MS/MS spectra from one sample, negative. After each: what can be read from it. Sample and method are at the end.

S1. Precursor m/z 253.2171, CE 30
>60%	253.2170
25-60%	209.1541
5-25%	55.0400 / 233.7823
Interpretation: Likely formula C16H30O2 ([M-H]-, ion C16H29O2-). The spectrum may be mixed. RT 1057 s.
Annotated peaks: 209.1541 C13H21O2- (C3H8 lost); 253.2170 precursor

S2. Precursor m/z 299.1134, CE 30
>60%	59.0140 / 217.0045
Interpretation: Ion formula probably C14H19O7-. This scan alone may not settle the call. The spectrum may be mixed. RT 1057 s.
Annotated peaks: 59.0140 C2H3O2-

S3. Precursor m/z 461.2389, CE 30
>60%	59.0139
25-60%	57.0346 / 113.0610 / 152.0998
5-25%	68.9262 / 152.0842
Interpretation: Ion formula probably C22H37O10-. This scan alone may not settle the call. The spectrum may be mixed. RT 1057 s.
Annotated peaks: 57.0346 C3H5O-; 59.0139 C2H3O2-; 113.0610 C6H9O2-; 152.0842 C9H12O2-•

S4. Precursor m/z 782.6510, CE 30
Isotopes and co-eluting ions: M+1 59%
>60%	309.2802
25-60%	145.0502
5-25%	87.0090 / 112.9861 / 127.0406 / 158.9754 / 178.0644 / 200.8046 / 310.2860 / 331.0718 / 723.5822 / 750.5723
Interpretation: Ion formula probably C46H88NO8-. Another ion of the same compound would help confirm this. RT 1057 s.
Annotated peaks: 87.0090 C3H3O3-; 127.0406 C6H7O3-; 145.0502 C6H9O4-; 309.2802 C20H37O2-

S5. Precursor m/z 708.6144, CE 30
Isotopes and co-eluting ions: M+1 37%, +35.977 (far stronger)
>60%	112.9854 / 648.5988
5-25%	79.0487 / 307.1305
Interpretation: Ion formula probably C43H82NO6-. This scan alone may not settle the call. Some main peaks are unassigned, so the spectrum may be mixed. RT 1057 s.

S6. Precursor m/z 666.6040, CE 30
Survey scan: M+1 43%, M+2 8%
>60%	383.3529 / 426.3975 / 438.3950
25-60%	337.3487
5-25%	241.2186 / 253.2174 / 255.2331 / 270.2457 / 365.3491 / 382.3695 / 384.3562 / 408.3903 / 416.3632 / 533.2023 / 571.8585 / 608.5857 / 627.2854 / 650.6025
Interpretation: Likely formula C39H77NO3 ([M+CH3COO]-, ion C41H80NO5-). Class: Sphingolipids. This scan alone may not settle the call. RT 1057 s.
Annotated peaks: 253.2174 C16H29O2-; 255.2331 C16H31O2-; 382.3695 C24H48NO2-; 383.3529 C24H47O3-; 438.3950 C27H52NO3-

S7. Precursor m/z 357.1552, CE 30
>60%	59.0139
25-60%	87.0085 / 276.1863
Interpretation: Ion formula probably C17H25O8-. The spectrum may be mixed. RT 1057 s.
Annotated peaks: 59.0139 C2H3O2-; 87.0085 C3H3O3-

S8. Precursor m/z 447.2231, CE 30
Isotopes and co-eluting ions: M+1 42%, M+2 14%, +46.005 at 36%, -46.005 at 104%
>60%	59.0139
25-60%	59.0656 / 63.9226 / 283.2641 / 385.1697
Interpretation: The ion is C21H35O10-. This scan alone may not settle the call. RT 1058 s.
Annotated peaks: 59.0139 C2H3O2-

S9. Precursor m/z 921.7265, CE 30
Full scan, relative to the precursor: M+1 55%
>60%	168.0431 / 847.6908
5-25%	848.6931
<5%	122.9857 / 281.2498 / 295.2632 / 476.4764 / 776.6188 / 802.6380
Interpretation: A weak lead: SM 43:0;O4, C48H99N2O8P, [M+CH3COO]-. RT 1058 s.
Annotated peaks: 168.0431 C4H11NO4P-; 847.6908 C47H96N2O8P- (C3H6O2 lost)

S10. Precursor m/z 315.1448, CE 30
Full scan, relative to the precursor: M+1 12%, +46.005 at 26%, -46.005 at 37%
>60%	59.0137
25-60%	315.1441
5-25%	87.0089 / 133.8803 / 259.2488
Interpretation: Ion formula probably C15H23O7-. This scan alone may not settle the call. RT 1058 s.
Annotated peaks: 59.0137 C2H3O2-; 87.0089 C3H3O3-; 315.1441 precursor

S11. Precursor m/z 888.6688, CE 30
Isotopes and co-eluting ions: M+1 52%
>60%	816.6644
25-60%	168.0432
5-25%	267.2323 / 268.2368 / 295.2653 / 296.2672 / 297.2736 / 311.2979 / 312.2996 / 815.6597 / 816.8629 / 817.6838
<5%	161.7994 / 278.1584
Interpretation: The ion is C49H95NO10P-. RT 1058 s.

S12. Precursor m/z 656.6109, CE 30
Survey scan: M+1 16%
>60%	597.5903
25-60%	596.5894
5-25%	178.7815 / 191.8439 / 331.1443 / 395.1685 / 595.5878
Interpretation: Likely inorganic or metal-containing ion. RT 1058 s.

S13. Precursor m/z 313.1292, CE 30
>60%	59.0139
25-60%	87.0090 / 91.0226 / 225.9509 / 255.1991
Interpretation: Ion formula probably C15H21O7-. Another ion of the same compound would help confirm this. The spectrum may be mixed. RT 1058 s.
Annotated peaks: 59.0139 C2H3O2-; 87.0090 C3H3O3-

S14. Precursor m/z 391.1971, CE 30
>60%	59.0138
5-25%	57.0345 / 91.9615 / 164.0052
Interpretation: Ion formula probably C18H31O9-. This scan alone may not settle the call. The spectrum may be mixed. RT 1058 s.
Annotated peaks: 57.0345 C3H5O-; 59.0138 C2H3O2-

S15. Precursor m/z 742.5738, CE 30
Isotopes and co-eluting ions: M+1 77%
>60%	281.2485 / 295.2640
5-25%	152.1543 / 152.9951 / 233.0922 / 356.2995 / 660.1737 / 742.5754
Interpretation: Ion formula probably C42H81NO7P-. RT 1058 s.
Annotated peaks: 152.9951 C3H6O5P-; 281.2485 C18H33O2-; 295.2640 C19H35O2-; 742.5754 precursor

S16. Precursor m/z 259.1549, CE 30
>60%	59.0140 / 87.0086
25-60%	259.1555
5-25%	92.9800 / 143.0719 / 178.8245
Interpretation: Likely formula C13H24O5 ([M-H]-, ion C13H23O5-). The spectrum may be mixed. RT 1059 s.
Annotated peaks: 59.0140 C2H3O2-; 87.0086 C3H3O3-; 143.0719 C7H11O3-; 259.1555 precursor

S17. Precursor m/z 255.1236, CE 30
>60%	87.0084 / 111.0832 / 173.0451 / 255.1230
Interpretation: Ion formula probably C13H19O5-. The spectrum may be mixed. RT 1059 s.
Annotated peaks: 87.0084 C3H3O3-; 173.0451 C7H9O5- (C6H10 lost); 255.1230 precursor

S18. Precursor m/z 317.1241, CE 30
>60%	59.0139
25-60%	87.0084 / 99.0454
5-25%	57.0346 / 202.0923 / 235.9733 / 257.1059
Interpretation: Ion formula probably C14H21O8-. The spectrum may be mixed. RT 1059 s.
Annotated peaks: 57.0346 C3H5O-; 59.0139 C2H3O2-; 87.0084 C3H3O3-; 99.0454 C5H7O2-

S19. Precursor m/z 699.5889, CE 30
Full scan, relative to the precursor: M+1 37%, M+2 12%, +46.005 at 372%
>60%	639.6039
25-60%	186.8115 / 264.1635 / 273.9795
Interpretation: Likely inorganic or metal-containing ion. RT 1059 s.

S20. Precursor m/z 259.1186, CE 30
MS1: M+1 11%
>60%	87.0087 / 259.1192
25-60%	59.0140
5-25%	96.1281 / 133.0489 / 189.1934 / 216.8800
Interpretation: Ion formula probably C12H19O6-. RT 1060 s.
Structure candidates for C12H20O6 [M-H]-, most likely first: 0.16 8-[(2S,4S)-2,4-dihydroxy-3-oxooxolan-2-yl]octanoic acid, O=C(O)CCCCCCCC1(O)OCC(O)C1=O; 0.84 none of these
Annotated peaks: 59.0140 C2H3O2-; 87.0087 C3H3O3-; 259.1192 precursor

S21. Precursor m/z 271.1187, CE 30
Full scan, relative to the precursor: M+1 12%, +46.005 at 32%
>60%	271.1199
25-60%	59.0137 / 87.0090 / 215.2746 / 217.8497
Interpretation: Ion formula probably C13H19O6-. RT 1060 s.
Annotated peaks: 59.0137 C2H3O2-; 87.0090 C3H3O3-; 271.1199 precursor

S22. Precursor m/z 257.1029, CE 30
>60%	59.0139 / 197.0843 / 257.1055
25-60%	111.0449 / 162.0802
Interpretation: Ion formula probably C12H17O6-. The spectrum may be mixed. RT 1060 s.

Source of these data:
Sample origin: Caenorhabditis elegans
Acquired on: Thermo Orbitrap ID-X Tribrid
Genotype: wild type
Time: day 1 adult
Material: whole worms (day 1 adults)
Method: negative mode lipidomics, C18
Medium: NGM plates with OP50, 51 mM NaCl
This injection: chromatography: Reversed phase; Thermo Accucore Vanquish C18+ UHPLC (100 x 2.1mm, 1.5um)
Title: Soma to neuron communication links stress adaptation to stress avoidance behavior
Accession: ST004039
